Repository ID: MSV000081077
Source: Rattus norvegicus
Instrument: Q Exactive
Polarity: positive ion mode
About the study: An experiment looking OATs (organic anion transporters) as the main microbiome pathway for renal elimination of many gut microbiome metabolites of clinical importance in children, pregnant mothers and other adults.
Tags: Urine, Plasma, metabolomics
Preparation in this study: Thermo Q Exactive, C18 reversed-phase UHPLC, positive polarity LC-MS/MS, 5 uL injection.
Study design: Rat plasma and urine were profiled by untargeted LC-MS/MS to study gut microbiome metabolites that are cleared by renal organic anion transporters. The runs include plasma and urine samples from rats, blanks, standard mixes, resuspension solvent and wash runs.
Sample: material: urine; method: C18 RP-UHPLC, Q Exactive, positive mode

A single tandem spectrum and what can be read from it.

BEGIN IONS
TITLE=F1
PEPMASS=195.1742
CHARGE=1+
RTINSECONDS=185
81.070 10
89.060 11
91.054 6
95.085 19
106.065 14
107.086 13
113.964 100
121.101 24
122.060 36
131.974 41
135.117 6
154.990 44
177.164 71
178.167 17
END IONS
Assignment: Fragments: 177.164 C13H21+, 121.101 C9H13+. Ion C13H23O+, likely [M+H]+ of C13H22O; structure open. Much of the strong signal is not assigned to this ion.
